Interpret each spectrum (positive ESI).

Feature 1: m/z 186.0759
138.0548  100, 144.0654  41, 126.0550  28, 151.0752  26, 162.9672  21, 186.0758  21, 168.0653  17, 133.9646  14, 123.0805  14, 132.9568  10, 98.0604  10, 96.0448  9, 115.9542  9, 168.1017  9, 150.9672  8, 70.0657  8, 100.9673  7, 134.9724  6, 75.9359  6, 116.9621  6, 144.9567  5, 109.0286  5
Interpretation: Precursor loses H2O to 168.0653, C2H2O to 144.0654, C2H4O2 to 126.0550. Peaks explained: 144.0654 C6H10NO3+, 138.0548 C7H8NO2+. Ion C8H12NO4+, likely [M+H-2H2O]+ of C8H15NO6; structure open. It comes off at 2.2 min.

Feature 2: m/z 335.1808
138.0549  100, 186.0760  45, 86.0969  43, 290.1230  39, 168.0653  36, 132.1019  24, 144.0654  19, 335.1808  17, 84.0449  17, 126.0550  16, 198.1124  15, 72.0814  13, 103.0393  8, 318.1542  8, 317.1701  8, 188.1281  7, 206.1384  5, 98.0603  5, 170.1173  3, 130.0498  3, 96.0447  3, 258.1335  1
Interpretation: Precursor loses C2H7N to 290.1230, C8H13NO5 to 132.1019. Ion formula probably C14H27N2O7+. It comes off at 2.2 min.

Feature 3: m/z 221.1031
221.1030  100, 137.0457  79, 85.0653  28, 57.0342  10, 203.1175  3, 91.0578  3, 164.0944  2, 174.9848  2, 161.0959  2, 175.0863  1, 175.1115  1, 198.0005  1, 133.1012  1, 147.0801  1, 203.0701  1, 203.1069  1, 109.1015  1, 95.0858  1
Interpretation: Peaks explained: 137.0457 C5H5N4O+, 85.0653 C5H9O+, 57.0342 C3H5O+. Ion C10H13N4O2+, likely [M+H]+ of C10H12N4O2; structure open. It comes off at 2.2 min.
Chance of each structure for C10H12N4O2 [M+H]+: CCC(=O)CCn1cnc2c(=O)[nH]cnc21 (in silico) 14% | other 86%

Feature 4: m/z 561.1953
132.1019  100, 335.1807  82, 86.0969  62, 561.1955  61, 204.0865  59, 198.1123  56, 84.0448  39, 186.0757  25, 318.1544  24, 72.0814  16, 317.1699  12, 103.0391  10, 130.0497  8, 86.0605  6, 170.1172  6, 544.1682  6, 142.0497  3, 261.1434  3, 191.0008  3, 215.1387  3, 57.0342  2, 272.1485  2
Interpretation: Main product ions: 204.0865 C8H14NO5+, 198.1123 C10H16NO3+, 132.1019 C6H14NO2+, 86.0969 C5H12N+. Ion formula probably C20H37N2O14S+. It comes off at 2.3 min.

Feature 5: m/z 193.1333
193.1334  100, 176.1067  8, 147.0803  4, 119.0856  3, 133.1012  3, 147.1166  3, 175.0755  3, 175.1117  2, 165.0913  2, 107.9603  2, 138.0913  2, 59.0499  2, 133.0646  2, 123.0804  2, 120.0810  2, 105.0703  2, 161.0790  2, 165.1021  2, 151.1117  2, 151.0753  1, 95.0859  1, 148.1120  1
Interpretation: Precursor loses NH3 to 176.1067, C2H4 to 165.1021, CH3NO to 148.1120. Main product ions: 176.1067 C11H14NO+, 147.0803 C10H11O+. Ion C11H17N2O+, likely [M+H]+ of C11H16N2O; structure open. It comes off at 2.3 min.
Chance of each structure for C11H16N2O [M+H]+: tocainide, Cc1cccc(C)c1NC(=O)C(C)N 46% | other 54%

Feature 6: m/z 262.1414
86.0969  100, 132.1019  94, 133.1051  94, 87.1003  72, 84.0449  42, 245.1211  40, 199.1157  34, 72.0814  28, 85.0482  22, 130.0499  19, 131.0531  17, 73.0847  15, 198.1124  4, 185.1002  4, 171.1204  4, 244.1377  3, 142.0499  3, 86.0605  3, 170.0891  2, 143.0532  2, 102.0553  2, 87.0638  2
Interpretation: Fragments with one fitting formula: 132.1019 C6H14NO2+, 130.0499 C5H8NO3+, 86.0969 C5H12N+, 84.0449 C4H6NO+. Possible markers: 86.0969 (leucine or isoleucine immonium), 84.0449 (glutamate or glutamine fragment). Formula: undetermined. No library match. It comes off at 2.3 min.

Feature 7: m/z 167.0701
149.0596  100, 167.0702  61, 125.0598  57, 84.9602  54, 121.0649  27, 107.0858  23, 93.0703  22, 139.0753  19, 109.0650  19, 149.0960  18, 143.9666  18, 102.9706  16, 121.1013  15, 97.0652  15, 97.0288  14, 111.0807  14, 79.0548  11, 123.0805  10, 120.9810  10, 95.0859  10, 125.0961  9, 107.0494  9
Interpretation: Precursor loses H2O to 149.0596, C2H2O to 125.0598, CH2O2 to 121.0649, C2H2O3 to 93.0703. Main product ions: 149.0596 C9H9O2+, 139.0753 C8H11O2+, 125.0598 C7H9O2+, 121.0649 C8H9O+, 109.0650 C7H9O+, 93.0703 C7H9+. Ion C9H11O3+, likely [M+H]+ of C9H10O3; structure open. It comes off at 2.3 min.

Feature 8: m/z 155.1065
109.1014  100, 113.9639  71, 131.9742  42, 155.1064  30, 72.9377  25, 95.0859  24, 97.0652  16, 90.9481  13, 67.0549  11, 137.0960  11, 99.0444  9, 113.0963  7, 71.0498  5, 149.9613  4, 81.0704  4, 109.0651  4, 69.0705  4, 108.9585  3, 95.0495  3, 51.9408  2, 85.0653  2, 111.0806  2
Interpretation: Precursor loses H2O to 137.0960, CH2O2 to 109.1014, C2H4O2 to 95.0859. Peaks explained: 109.1014 C8H13+, 97.0652 C6H9O+, 95.0859 C7H11+. Ion C9H15O2+, likely [M+H]+ of C9H14O2; structure open. It comes off at 2.3 min.
Chance of each structure for C9H14O2 [M+H]+: 4-Oxo-2-nonenal, CCCCCC(=O)C=CC=O 6% | 5-pentyl-3H-furan-2-one, CCCCCC1=CCC(=O)O1 6% | 2-propan-2-ylcyclohexane-1,4-dione, CC(C)C1CC(=O)CCC1=O 3% | other 85%

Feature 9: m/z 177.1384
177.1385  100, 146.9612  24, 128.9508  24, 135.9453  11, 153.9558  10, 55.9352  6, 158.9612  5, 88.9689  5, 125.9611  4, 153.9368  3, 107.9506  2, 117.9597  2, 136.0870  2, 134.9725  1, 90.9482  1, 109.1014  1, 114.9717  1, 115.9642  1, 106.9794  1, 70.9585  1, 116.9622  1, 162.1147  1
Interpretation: Fragments with one fitting formula: 109.1014 C8H13+. Formula: undetermined. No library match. It comes off at 2.3 min.

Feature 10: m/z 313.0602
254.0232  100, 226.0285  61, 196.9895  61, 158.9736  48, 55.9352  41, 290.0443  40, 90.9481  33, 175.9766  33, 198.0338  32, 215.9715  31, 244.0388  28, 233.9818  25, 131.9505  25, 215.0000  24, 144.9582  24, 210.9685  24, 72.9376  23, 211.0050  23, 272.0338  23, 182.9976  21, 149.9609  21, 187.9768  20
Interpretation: Likely iron adduct ion: FeC12H19NO5+. It comes off at 2.3 min.

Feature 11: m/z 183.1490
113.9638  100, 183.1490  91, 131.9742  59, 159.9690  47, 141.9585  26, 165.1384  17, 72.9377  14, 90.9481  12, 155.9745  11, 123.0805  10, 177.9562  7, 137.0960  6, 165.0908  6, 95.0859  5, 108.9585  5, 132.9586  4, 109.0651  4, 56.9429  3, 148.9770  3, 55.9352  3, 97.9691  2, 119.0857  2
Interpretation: Precursor loses H2O to 165.1384. Assigned ions: 165.1384 C10H17N2+, 137.0960 C9H13O+, 123.0805 C8H11O+, 95.0859 C7H11+. Ion formula probably C10H19N2O+. Much of the strong signal is not assigned to this ion. It comes off at 2.4 min.

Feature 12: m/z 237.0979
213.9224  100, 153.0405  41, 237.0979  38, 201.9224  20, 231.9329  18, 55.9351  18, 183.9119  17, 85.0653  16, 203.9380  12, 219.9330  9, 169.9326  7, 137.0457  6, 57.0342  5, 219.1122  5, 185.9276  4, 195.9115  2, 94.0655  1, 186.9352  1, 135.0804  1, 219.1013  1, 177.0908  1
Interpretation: Fragments with one fitting formula: 137.0457 C5H5N4O+, 85.0653 C5H9O+. Formula: undetermined. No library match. It comes off at 2.4 min.

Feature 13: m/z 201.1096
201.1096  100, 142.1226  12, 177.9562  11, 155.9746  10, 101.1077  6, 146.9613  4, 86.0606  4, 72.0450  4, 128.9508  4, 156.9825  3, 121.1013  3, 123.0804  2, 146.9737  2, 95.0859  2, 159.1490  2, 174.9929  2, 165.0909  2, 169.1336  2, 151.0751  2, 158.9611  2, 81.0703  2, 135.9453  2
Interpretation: Ion formula C8H18NaO4+; adduct and structure open. Another ion of the same compound would help confirm this. It comes off at 2.4 min.

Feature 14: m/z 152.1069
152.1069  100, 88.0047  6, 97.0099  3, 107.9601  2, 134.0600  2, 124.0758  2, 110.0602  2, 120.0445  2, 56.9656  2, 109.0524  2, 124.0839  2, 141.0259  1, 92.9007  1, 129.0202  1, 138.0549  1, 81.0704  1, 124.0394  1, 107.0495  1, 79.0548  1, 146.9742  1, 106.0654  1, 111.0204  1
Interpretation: Precursor loses C2H4 to 124.0758, C3H6 to 110.0602, C2H7N to 107.0495, C2H6O to 106.0654. Ion formula probably C9H14NO+. The call may need more than this one scan. It comes off at 2.5 min.

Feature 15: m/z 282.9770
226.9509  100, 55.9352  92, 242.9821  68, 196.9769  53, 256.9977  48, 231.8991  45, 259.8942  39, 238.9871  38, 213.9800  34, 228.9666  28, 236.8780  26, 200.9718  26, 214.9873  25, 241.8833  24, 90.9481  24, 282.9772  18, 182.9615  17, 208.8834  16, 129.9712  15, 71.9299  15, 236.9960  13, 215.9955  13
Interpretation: Reads as inorganic or metal-containing ion. It comes off at 2.5 min.

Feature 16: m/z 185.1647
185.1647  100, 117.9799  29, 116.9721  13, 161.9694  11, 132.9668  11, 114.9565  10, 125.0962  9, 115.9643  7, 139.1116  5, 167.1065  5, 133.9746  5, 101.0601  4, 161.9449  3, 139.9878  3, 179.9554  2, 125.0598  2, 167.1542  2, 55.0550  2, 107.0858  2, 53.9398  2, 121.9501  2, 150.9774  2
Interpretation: Fragments with one fitting formula: 167.1542 C10H19N2+, 139.1116 C9H15O+, 125.0962 C8H13O+. Formula: undetermined. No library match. It comes off at 2.5 min.

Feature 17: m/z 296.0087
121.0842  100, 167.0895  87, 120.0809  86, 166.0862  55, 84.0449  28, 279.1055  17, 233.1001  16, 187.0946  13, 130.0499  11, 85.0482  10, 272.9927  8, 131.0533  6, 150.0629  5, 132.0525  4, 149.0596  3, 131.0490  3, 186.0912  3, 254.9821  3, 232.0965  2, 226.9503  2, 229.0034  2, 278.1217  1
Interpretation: Fragments with one fitting formula: 130.0499 C5H8NO3+, 84.0449 C4H6NO+. Possible markers: 84.0449 (glutamate or glutamine fragment). Formula: undetermined. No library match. It comes off at 2.5 min.

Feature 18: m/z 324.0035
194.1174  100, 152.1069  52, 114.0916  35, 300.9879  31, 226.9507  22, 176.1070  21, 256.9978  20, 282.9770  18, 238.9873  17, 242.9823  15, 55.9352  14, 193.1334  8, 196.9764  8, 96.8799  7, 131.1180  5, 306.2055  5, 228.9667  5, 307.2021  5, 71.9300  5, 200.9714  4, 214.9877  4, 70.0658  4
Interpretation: Fragments with one fitting formula: 114.0916 C6H12NO+. Formula: undetermined. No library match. It comes off at 2.5 min.

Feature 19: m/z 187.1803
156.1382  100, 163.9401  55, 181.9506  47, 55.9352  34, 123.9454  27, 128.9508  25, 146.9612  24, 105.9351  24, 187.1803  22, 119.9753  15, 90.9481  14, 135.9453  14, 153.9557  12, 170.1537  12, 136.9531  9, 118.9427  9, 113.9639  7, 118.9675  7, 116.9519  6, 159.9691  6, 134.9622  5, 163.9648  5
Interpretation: Precursor loses NH3 to 170.1537, CH5N to 156.1382. Fragments: 170.1537 C10H20NO+, 156.1382 C9H18NO+. Ion C10H23N2O+, likely [M+H]+ of C10H22N2O; structure open. Much of the strong signal is not assigned to this ion. It comes off at 2.5 min.

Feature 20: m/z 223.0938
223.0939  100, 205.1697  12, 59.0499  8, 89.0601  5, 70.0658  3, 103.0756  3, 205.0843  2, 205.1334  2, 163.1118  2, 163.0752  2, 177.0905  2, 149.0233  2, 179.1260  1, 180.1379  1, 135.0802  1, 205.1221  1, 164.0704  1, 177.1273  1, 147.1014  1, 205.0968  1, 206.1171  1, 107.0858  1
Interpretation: Precursor loses H2O to 205.0843. Fragments with one fitting formula: 149.0233 C8H5O3+, 147.1014 C7H15O3+, 107.0858 C8H11+, 103.0756 C5H11O2+, 89.0601 C4H9O2+. Possible markers: 89.0601 (polyethylene glycol unit). Formula: undetermined. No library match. It comes off at 2.6 min.

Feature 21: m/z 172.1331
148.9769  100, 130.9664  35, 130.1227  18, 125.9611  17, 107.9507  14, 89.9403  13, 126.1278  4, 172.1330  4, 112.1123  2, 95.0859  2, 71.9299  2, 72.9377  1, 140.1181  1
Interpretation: Precursor loses C2H2O to 130.1227. Ion formula C9H18NO2+; adduct and structure open. Another ion of the same compound would help confirm this. Much of the strong signal is not assigned to this ion. It comes off at 2.7 min.

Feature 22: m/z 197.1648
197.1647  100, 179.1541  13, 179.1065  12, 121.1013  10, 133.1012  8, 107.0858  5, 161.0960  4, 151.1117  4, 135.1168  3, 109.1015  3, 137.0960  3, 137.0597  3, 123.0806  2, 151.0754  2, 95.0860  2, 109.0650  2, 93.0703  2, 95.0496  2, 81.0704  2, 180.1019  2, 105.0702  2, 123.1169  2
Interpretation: Precursor loses H2O to 179.1541. Peaks explained: 179.1541 C11H19N2+, 133.1012 C10H13+, 121.1013 C9H13+. Ion formula probably C11H21N2O+. It comes off at 2.8 min.

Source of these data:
Source given for the study: environmental samples
Mass spectrometer: QExactive+
Run details: treatment: algal extract only; material: seawater DOM extract (SPE PPL) mixed with algal extract
Project: DOM LCMS Interlab Ring Trial - Lab 9
